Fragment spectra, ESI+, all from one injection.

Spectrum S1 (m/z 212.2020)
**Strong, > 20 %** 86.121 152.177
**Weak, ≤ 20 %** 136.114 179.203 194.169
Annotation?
Ion formula probably C13H26NO+. Much of the strong signal is not assigned to this ion. Retention 1754 s.

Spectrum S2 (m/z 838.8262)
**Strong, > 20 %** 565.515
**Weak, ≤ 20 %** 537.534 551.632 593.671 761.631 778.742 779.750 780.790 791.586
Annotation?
Ion formula probably C53H108NO5+. A better scan would help confirm this. Much of the strong signal is not assigned to this ion. Retention 1770 s.

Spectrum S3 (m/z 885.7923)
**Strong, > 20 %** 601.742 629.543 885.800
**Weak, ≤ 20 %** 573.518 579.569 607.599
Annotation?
The ion is C55H106NaO6+. A better scan would help confirm this. Retention 1752 s.

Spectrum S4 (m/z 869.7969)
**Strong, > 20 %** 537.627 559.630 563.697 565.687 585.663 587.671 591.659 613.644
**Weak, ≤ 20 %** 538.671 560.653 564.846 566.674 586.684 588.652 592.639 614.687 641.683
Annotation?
Ion formula probably C55H106NaO5+. This ion alone may not settle the call. Retention 1766 s.

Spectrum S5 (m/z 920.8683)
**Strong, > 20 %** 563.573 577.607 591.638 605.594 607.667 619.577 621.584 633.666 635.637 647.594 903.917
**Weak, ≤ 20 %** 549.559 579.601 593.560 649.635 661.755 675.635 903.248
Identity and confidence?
The ion is C58H114NO6+. Retention 1764 s.

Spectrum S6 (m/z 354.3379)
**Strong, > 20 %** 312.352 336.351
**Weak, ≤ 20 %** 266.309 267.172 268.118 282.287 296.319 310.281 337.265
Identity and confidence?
Ion formula probably C22H44NO2+. A better scan would help confirm this. Much of the strong signal is not assigned to this ion. Retention 1761 s.

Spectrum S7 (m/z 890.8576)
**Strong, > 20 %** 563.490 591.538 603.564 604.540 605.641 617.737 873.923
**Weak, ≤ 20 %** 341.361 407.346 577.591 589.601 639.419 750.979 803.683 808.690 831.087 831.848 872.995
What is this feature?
Ion formula probably C57H112NO5+. Retention 1765 s.

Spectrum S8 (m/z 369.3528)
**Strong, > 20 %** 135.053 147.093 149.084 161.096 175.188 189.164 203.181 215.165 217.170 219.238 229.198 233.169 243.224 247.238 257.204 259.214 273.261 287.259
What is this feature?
The ion is C27H45+. A better scan would help confirm this. Much of the strong signal is not assigned to this ion. Retention 1756 s.

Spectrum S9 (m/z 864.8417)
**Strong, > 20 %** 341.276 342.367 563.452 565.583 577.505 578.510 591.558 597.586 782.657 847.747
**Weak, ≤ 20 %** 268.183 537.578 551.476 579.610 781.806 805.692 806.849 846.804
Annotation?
Ion formula probably C55H110NO5+. Retention 1766 s.

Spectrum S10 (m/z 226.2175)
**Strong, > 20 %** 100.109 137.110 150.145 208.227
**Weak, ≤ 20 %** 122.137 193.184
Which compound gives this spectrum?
Ion formula probably C14H28NO+. A better scan would help confirm this. Much of the strong signal is not assigned to this ion. Retention 1757 s.

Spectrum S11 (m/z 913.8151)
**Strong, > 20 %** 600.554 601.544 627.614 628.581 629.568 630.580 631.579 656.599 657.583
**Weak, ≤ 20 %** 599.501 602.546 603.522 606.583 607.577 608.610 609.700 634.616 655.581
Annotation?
Ion formula probably C57H108NaO6+. What was isolated is the M+2 isotope of that ion. Retention 1754 s.

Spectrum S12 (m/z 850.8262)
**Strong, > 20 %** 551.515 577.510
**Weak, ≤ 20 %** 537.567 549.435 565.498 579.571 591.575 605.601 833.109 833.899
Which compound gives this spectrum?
Ion formula probably C54H108NO5+. Much of the strong signal is not assigned to this ion. Retention 1755 s.

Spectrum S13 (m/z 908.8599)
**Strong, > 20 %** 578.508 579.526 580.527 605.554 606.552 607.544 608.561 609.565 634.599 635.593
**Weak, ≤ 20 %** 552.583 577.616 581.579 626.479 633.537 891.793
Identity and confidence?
The ion is C57H112NO6+. What was isolated is the M+2 isotope of that ion. Retention 1750 s.

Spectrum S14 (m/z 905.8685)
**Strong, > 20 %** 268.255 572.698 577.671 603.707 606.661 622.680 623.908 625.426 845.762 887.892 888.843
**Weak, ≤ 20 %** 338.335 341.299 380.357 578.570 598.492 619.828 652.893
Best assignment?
Ion formula probably C57H113N2O5+. Retention 1768 s.

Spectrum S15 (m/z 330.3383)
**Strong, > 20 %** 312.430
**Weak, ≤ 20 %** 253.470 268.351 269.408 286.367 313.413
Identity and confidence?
Ion formula probably C20H44NO2+. A better scan would help confirm this. Much of the strong signal is not assigned to this ion. Retention 1769 s.

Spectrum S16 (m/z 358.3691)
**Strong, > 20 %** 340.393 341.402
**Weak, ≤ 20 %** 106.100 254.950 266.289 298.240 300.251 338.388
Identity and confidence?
Ion formula probably C22H48NO2+. A better scan would help confirm this. Retention 1758 s.

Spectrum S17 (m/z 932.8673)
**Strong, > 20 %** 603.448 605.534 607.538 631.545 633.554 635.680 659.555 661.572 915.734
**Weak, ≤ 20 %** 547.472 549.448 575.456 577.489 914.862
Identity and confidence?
Ion formula probably C59H114NO6+. Much of the strong signal is not assigned to this ion. Retention 1757 s.

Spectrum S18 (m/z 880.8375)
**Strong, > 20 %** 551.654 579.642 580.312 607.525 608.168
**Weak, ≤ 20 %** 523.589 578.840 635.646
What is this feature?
Ion formula probably C55H110NO6+. Much of the strong signal is not assigned to this ion. Retention 1751 s.

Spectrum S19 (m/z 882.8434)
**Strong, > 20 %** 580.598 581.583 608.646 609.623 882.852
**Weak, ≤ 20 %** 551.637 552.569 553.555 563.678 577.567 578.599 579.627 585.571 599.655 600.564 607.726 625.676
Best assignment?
Ion formula probably C55H110NO6+. What was isolated is the M+2 isotope of that ion. Retention 1754 s.

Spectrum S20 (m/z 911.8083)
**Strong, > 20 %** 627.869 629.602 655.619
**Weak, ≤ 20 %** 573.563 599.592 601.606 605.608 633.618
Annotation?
The ion is C57H108NaO6+. A better scan would help confirm this. Retention 1749 s.

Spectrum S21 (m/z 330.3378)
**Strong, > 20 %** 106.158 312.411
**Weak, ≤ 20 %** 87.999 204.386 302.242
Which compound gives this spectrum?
The ion is C20H44NO2+. Much of the strong signal is not assigned to this ion. Retention 1760 s.

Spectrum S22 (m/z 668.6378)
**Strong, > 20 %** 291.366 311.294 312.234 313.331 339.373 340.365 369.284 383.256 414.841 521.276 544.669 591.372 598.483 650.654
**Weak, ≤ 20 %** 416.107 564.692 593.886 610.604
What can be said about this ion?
Ion formula probably C45H82NO2+. A better scan would help confirm this. Retention 1750 s.

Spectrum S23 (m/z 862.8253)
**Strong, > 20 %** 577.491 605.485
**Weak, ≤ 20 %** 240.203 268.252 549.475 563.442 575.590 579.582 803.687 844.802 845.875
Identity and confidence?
Ion formula probably C55H108NO5+. A better scan would help confirm this. Much of the strong signal is not assigned to this ion. Retention 1759 s.

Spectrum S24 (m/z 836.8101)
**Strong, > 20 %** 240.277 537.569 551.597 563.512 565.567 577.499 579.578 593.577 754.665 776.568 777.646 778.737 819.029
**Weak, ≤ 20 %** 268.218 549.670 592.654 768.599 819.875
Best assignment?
Ion formula probably C53H106NO5+. Retention 1763 s.

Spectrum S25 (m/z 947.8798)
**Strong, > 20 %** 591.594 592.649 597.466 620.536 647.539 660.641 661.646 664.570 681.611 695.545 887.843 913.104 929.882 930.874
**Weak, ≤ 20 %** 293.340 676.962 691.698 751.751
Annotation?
Ion formula probably C59H115N2O6+. This ion alone may not settle the call. Retention 1750 s.

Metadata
Organism: Homo sapiens
Acquired on: LTQ Orbitrap Velos
Sample: strain: HEK293T; material: cells; treatment: viral protein orf7a plasmid; time: 48 h
Data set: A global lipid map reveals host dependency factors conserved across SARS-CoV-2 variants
